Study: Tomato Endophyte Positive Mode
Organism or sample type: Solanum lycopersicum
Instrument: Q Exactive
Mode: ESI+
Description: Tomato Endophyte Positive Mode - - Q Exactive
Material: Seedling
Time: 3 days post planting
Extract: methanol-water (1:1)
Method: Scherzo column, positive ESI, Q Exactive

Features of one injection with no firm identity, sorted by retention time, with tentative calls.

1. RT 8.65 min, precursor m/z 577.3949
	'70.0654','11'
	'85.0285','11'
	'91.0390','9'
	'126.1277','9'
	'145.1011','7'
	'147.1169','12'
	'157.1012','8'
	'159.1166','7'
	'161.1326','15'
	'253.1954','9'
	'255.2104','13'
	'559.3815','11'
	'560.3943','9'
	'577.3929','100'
C33H54NO7+; most likely C33H53NO7 as [M+H]+. No structure assigned. What was isolated is the M+1 isotope of that ion.

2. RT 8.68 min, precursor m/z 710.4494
	'70.0654','7' C4H8N+
	'73.0286','13' C3H5O2+
	'85.0285','10' C4H5O2+
	'97.0284','9' C5H5O2+
	'105.0698','5' C8H9+
	'115.0389','5' C5H7O3+
	'124.1122','5' C8H14N+
	'126.1277','7' C8H16N+
	'147.1167','8' C11H15+
	'159.1168','4' C12H15+
	'161.1325','15' C12H17+
	'255.2105','11' C19H27+
	'692.4376','8' C38H62NO10+
	'710.4476','100' C38H64NO11+ (precursor)
Tentatively CC1CCC2(NC1)OC1CC3C4CCC5CC(OC6OC(CO)C(OC7OCC(O)C(O)C7O)C(O)C6O)CCC5(C)C4CCC3(C)C1C2C or a related isomer (C38H63NO11, [M+H]+). Likely class: Steroids and steroid derivatives.
Chance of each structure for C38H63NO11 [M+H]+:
33% CC1CCC2(NC1)OC1CC3C4CCC5CC(OC6OC(CO)C(OC7OCC(O)C(O)C7O)C(O)C6O)CCC5(C)C4CCC3(C)C1C2C
4% CC1CCC2(NC1)OC1CC3C4CCC5CC(OC6OC(CO)C(O)C(OC7OCC(O)C(O)C7O)C6O)CCC5(C)C4CCC3(C)C1C2C
3% CC1CCC2(NC1)OC1CC3C4CCC5CC(OC6OC(COC7OCC(O)C(O)C7O)C(O)C(O)C6O)CCC5(C)C4CCC3(C)C1C2C
60% none of these

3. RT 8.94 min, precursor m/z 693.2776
	'138.0913','4'
	'166.0864','5' C9H12NO2+
	'172.0393','11' C10H6NO2+
	'204.0656','26' C11H10NO3+
	'214.0863','5' C13H12NO2+
	'255.1128','6' C15H15N2O2+
	'259.1074','82' C14H15N2O3+
	'273.1228','8' C15H17N2O3+
	'283.1071','4' C16H15N2O3+
	'301.1176','84' C16H17N2O4+
	'319.1285','100' C16H19N2O5+
	'325.1179','4'
	'337.1392','18' C16H21N2O6+
	'536.2029','4'
C35H41N4O11+; most likely C35H40N4O11 as [M+H]+. No structure assigned.

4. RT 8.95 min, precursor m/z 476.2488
	'71.0858','7' C5H11+
	'85.0285','4'
	'86.0601','21' C4H8NO+
	'99.0805','8' C6H11O+
	'109.0647','5' C7H9O+
	'116.1069','10' C6H14NO+
	'137.0597','5' C8H9O2+
	'143.1066','8' C8H15O2+
	'170.1175','5' C9H16NO2+
	'198.1124','100' C10H16NO3+
	'216.1231','76' C10H18NO4+
	'314.1954','42' C16H28NO5+
	'360.1654','8' C16H26NO8+
	'378.1756','4' C16H28NO9+
Tentative composition C22H38NO10+.

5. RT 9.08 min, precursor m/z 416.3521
	'70.0654','3' C4H8N+
	'105.0698','2' C8H9+
	'124.1121','2' C8H14N+
	'126.1278','4' C8H16N+
	'145.1012','2' C11H13+
	'147.1168','5' C11H15+
	'159.1169','3' C12H15+
	'161.1325','21' C12H17+
	'167.0703','11'
	'181.0497','4'
	'255.2105','9' C19H27+
	'273.2208','8' C19H29O+
	'398.3420','12' C27H44NO+
	'416.3524','100' C27H46NO2+ (precursor)
Likely Tomatidine, CC1CCC2(NC1)OC1CC3C4CCC5CC(O)CCC5(C)C4CCC3(C)C1C2C (C27H45NO2, [M+H]+). Likely class: Steroids and steroid derivatives.
Chance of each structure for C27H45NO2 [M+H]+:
82% Tomatidine, CC1CCC2(NC1)OC1CC3C4CCC5CC(O)CCC5(C)C4CCC3(C)C1C2C
18% none of these

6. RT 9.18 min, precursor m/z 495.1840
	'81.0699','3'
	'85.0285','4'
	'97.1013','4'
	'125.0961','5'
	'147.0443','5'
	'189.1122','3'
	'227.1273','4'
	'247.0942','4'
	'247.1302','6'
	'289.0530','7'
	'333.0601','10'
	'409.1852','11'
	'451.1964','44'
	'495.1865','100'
The ion is C22H32NaO11+. This scan alone may not settle the call.

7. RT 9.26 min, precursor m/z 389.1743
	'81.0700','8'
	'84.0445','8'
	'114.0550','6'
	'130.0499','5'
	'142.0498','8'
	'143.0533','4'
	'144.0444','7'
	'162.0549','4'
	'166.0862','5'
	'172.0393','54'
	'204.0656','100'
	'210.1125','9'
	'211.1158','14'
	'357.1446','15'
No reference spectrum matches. Tentative formulas, best first: C17H29N2O6S+ (score 0.24, explains 91%). Low-mass fragments fit 142.0498 C6H8NO3+, 130.0499 C5H8NO3+, 114.0550 C5H8NO2+, 84.0445 C4H6NO+, 81.0700 C6H9+.

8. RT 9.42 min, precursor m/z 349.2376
	'79.0544','50' C6H7+
	'81.0700','64' C6H9+
	'91.0542','47' C7H7+
	'93.0699','46' C7H9+
	'105.0699','65' C8H9+
	'107.0855','45' C8H11+
	'119.0855','57' C9H11+
	'133.1012','52' C10H13+
	'145.1012','71' C11H13+
	'164.0706','85'
	'182.0812','63'
	'257.1899','54' C18H25O+
	'275.2002','66' C18H27O2+
	'349.2373','100' C21H33O4+ (precursor)
The ion is C21H33O4+.

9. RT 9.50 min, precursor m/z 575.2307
	'81.0337','2' C5H5O+
	'81.0700','3' C6H9+
	'85.0288','2' C4H5O2+
	'85.0649','3' C5H9O+
	'97.0283','3' C5H5O2+
	'127.0389','2' C6H7O3+
	'167.0316','3' C6H8NaO4+
	'212.1642','2'
	'244.1544','2'
	'269.0996','8' C11H18NaO6+
	'287.1092','5' C11H20NaO7+
	'329.1204','13' C13H22NaO8+
	'539.2469','11'
	'575.2290','100' C24H40NaO14+ (precursor)
Tentatively CC(=O)OC1C(OC2(CO)OC(CO)C(O)C2OC(=O)CC(C)C)OC(CO)C(OC(=O)CC(C)C)C1O or a related isomer (C24H40O14, [M+Na]+).
Chance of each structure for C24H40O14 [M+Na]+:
11% CCC(C)C(=O)OC1C(O)C(CO)OC(OC2(CO)OC(CO)C(O)C2OC(=O)CC(C)C)C1OC(C)=O
8% CC(=O)OC1C(OC2(CO)OC(CO)C(O)C2OC(=O)CC(C)C)OC(CO)C(OC(=O)CC(C)C)C1O
81% none of these

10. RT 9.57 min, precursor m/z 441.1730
	'85.0285','15' C4H5O2+
	'95.0855','14' C7H11+
	'97.0284','12' C5H5O2+
	'107.0855','15' C8H11+
	'109.1012','11' C8H13+
	'119.0856','27' C9H11+
	'121.1011','26' C9H13+
	'133.1011','25' C10H13+
	'175.1481','86' C13H19+
	'177.1637','30' C13H21+
	'205.1587','21' C14H21O+
	'289.0526','18' C9H14NaO9+
	'397.1834','40' C18H30NaO8+
	'441.1721','100' C19H30NaO10+ (precursor)
C19H30NaO10+; most likely C19H30O10 as [M+Na]+. No structure assigned. This scan alone may not settle the call.
Chance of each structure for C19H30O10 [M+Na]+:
10% CC(C)C1=CC(OC2OC(COC(=O)CC(=O)O)C(O)C(O)C2O)C(C)(O)CC1
90% none of these

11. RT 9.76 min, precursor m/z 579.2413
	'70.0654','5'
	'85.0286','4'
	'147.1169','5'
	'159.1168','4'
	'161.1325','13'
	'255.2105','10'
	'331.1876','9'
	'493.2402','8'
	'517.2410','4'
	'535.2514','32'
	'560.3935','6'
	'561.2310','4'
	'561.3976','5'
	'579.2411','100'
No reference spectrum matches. Tentative formulas, best first: C24H39N2O14+ (score 0.09, explains 91%). Neutral losses: H2O to 561.2310, CO2 to 535.2514, C3H2O3 to 493.2402. Low-mass fragments fit 161.1325 C12H17+, 159.1168 C12H15+, 147.1169 C11H15+, 85.0286 C4H5O2+, 70.0654 C4H8N+. Commonly read as 70.0654 (proline immonium), though other structures fit.

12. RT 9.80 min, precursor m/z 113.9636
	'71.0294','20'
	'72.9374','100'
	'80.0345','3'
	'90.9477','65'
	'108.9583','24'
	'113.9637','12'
Reads as iron adduct ion (FeC2H4NO+).

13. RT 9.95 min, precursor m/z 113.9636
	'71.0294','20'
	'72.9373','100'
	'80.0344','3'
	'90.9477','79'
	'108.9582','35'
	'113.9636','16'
Reads as iron adduct ion (FeC2H4NO+).

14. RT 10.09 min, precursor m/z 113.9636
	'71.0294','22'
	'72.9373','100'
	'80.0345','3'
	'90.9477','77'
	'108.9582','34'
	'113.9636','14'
Reads as iron adduct ion (FeC2H4NO+).

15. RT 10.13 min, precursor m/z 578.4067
	'85.0284','8' C4H5O2+
	'145.1010','6' C11H13+
	'147.1167','10' C11H15+
	'157.1012','6' C12H13+
	'159.1170','7' C12H15+
	'161.1325','16' C12H17+
	'253.1949','8' C19H25+
	'254.1984','9'
	'255.2105','13' C19H27+
	'271.2050','12' C19H27O+
	'272.2085','14'
	'416.3231','8'
	'560.3942','9' C33H54NO6+
	'578.4049','100' C33H56NO7+ (precursor)
Tentatively CC1CCC2(NC1)OC1CC3C4CCC5CC(OC6OC(CO)C(O)C(O)C6O)CCC5(C)C4CCC3(C)C1C2C or a related isomer (C33H55NO7, [M+H]+). Likely class: Steroids and steroid derivatives. This scan alone may not settle the call.
Chance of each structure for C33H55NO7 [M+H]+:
57% CC1CCC2(NC1)OC1CC3C4CCC5CC(OC6OC(CO)C(O)C(O)C6O)CCC5(C)C4CCC3(C)C1C2C
43% none of these

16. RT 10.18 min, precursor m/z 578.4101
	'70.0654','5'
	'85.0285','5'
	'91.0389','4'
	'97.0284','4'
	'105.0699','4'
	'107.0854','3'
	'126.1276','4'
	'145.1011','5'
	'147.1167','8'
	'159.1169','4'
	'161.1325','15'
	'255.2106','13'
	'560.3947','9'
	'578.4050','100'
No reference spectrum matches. No formula scored well. Low-mass fragments fit 161.1325 C12H17+, 159.1169 C12H15+, 147.1167 C11H15+, 145.1011 C11H13+, 126.1276 C8H16N+, 107.0854 C8H11+, 105.0699 C8H9+, 97.0284 C5H5O2+, 91.0389 C3H7O3+, 85.0285 C4H5O2+, 70.0654 C4H8N+. Commonly read as 70.0654 (proline immonium), though other structures fit.

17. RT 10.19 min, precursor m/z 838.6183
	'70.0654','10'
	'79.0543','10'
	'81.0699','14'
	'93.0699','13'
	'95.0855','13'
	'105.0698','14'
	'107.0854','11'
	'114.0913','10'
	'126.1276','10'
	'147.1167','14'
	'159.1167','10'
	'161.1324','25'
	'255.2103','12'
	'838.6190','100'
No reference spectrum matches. No formula scored well. Low-mass fragments fit 161.1324 C12H17+, 159.1167 C12H15+, 147.1167 C11H15+, 126.1276 C8H16N+, 114.0913 C6H12NO+, 107.0854 C8H11+, 105.0698 C8H9+, 95.0855 C7H11+, 93.0699 C7H9+, 81.0699 C6H9+, 79.0543 C6H7+, 70.0654 C4H8N+. Commonly read as 70.0654 (proline immonium), though other structures fit.

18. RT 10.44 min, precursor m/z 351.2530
	'79.0544','47' C6H7+
	'81.0700','58' C6H9+
	'91.0542','47' C7H7+
	'93.0698','77' C7H9+
	'95.0855','44' C7H11+
	'105.0699','60' C8H9+
	'107.0855','48' C8H11+
	'119.0855','58' C9H11+
	'121.1010','42' C9H13+
	'133.1011','56' C10H13+
	'147.1168','57' C11H15+
	'161.1327','42' C12H17+
	'259.2053','100' C18H27O+
	'351.2534','58' C21H35O4+ (precursor)
Tentatively the lipid MG 18:4 (C21H34O4, [M+H]+).

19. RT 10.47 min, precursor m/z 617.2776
	'81.0703','2'
	'93.0697','1'
	'95.0854','1'
	'121.1011','2'
	'167.0311','2'
	'251.0886','9' C11H16NaO5+
	'269.0992','11' C11H18NaO6+
	'287.1096','61' C11H20NaO7+
	'353.1573','8' C16H26NaO7+
	'371.1676','19' C16H28NaO8+
	'515.2064','2'
	'617.2775','100' C27H46NaO14+ (precursor)
Tentatively CC(C)CC(=O)OC1C(CO)OC(OC2(CO)OC(CO)C(O)C2O)C(OC(=O)CC(C)C)C1OC(=O)CC(C)C or a related isomer (C27H46O14, [M+Na]+). Likely class: Saccharolipids.

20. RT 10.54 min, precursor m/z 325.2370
	'79.0544','48' C6H7+
	'81.0700','73' C6H9+
	'93.0699','77' C7H9+
	'95.0855','62' C7H11+
	'107.0856','49' C8H11+
	'109.1012','39' C8H13+
	'121.1012','66' C9H13+
	'133.1012','31' C10H13+
	'135.1168','78' C10H15+
	'145.1012','30' C11H13+
	'149.1324','37' C11H17+
	'159.1171','30' C12H15+
	'215.1797','79' C16H23+
	'233.1900','100' C16H25O+
Likely the lipid MG 16:3 (C19H32O4, [M+H]+).

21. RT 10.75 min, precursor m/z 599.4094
	'93.0699','15' C7H9+
	'105.0698','15' C8H9+
	'119.0855','20' C9H11+
	'121.1011','12' C9H13+
	'137.0961','13' C9H13O+
	'145.1012','15' C11H13+
	'147.0804','26' C10H11O+
	'157.1013','16' C12H13+
	'165.0910','61' C10H13O2+
	'183.1169','12' C14H15+
	'203.1431','23' C14H19O+
	'221.1537','100' C14H21O2+
	'247.1692','18' C16H23O2+
	'599.4097','40' C40H55O4+ (precursor)
Tentative composition C40H55O4+.

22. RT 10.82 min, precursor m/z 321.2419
	'79.0554','34'
	'81.0710','47'
	'83.0866','26'
	'91.0553','24'
	'93.0709','34'
	'95.0866','28'
	'105.0699','33' C8H9+
	'107.0855','52' C8H11+
	'119.0855','28' C9H11+
	'133.1012','28' C10H13+
	'145.1012','24' C11H13+
	'149.0961','30' C10H13O+
	'275.2001','100' C18H27O2+
	'321.2413','30' C20H33O3+ (precursor)
Tentatively the lipid FA 18:4;O ethyl ester (C20H32O3, [M+H]+).

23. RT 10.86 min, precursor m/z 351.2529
	'79.0544','45' C6H7+
	'81.0700','50' C6H9+
	'93.0699','70' C7H9+
	'95.0855','42' C7H11+
	'105.0698','52' C8H9+
	'107.0855','51' C8H11+
	'119.0855','49' C9H11+
	'121.1011','44' C9H13+
	'133.1012','52' C10H13+
	'135.1167','43' C10H15+
	'147.1168','54' C11H15+
	'161.1325','46' C12H17+
	'259.2053','100' C18H27O+
	'351.2519','65' C21H35O4+ (precursor)
Tentatively the lipid MG 18:4 (C21H34O4, [M+H]+).

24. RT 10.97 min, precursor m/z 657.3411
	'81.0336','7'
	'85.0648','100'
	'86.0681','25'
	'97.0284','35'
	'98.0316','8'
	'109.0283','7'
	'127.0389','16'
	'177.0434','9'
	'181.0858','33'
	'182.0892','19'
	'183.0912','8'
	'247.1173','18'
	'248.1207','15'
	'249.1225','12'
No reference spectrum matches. No formula scored well. Low-mass fragments fit 127.0389 C6H7O3+, 109.0283 C6H5O2+, 97.0284 C5H5O2+, 85.0648 C5H9O+, 81.0336 C5H5O+.

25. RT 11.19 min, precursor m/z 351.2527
	'79.0544','50' C6H7+
	'81.0700','53' C6H9+
	'91.0542','41' C7H7+
	'93.0699','82' C7H9+
	'105.0698','51' C8H9+
	'107.0855','53' C8H11+
	'119.0855','58' C9H11+
	'121.1011','50' C9H13+
	'133.1011','58' C10H13+
	'135.1167','52' C10H15+
	'147.1167','59' C11H15+
	'161.1325','49' C12H17+
	'259.2053','100' C18H27O+
	'351.2528','57' C21H35O4+ (precursor)
Likely the lipid MG 18:4 (C21H34O4, [M+H]+).

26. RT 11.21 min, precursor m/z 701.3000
	'81.0336','2' C5H5O+
	'97.0286','1' C5H5O2+
	'109.0283','2' C6H5O2+
	'127.0388','8' C6H7O3+
	'209.0419','8' C8H10NaO5+
	'311.1093','12' C13H20NaO7+
	'329.1201','16' C13H22NaO8+
	'353.1555','2' C16H26NaO7+
	'371.1296','5'
	'413.1778','9' C18H30NaO9+
	'537.3015','4' C27H46NaO9+
	'538.3063','12'
	'539.3081','10' C25H47O12+
	'701.2995','100' C31H50NaO16+ (precursor)
C31H50NaO16+; most likely C31H50O16 as [M+Na]+. No structure assigned.

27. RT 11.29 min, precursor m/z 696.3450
	'81.0700','87' C6H9+
	'85.0284','51' C4H5O2+
	'85.0648','52' C5H9O+
	'93.0698','63' C7H9+
	'95.0854','75' C7H11+
	'97.0283','52' C5H5O2+
	'107.0854','44' C8H11+
	'109.0284','55' C6H5O2+
	'109.1011','43' C8H13+
	'121.1010','49' C9H13+
	'127.0388','94' C6H7O3+
	'261.2208','100' C18H29O+
	'262.2245','90'
	'358.1642','100' C20H24NO5+
The ion is C31H54NO16+. This scan alone may not settle the call.

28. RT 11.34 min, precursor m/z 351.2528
	'79.0544','44' C6H7+
	'81.0700','42' C6H9+
	'91.0542','37' C7H7+
	'93.0699','59' C7H9+
	'105.0699','50' C8H9+
	'107.0855','44' C8H11+
	'119.0855','55' C9H11+
	'133.1011','52' C10H13+
	'135.1167','41' C10H15+
	'147.1167','54' C11H15+
	'161.1326','39' C12H17+
	'241.1948','36' C18H25+
	'259.2054','100' C18H27O+
	'351.2526','54' C21H35O4+ (precursor)
C21H35O4+; most likely C21H34O4 as [M+H]+. No structure assigned.

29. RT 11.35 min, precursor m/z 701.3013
	'85.0649','3' C5H9O+
	'97.0282','3' C5H5O2+
	'127.0388','3' C6H7O3+
	'209.0421','3' C8H10NaO5+
	'311.1099','8' C13H20NaO7+
	'329.1202','28' C13H22NaO8+
	'353.1560','4' C16H26NaO7+
	'371.1308','46' C15H24NaO9+
	'371.1684','2'
	'413.1785','12' C18H30NaO9+
	'537.3027','4' C27H46NaO9+
	'538.3068','10'
	'539.3079','8' C25H47O12+
	'701.3008','100' C31H50NaO16+ (precursor)
C31H50NaO16+; most likely C31H50O16 as [M+Na]+. No structure assigned.
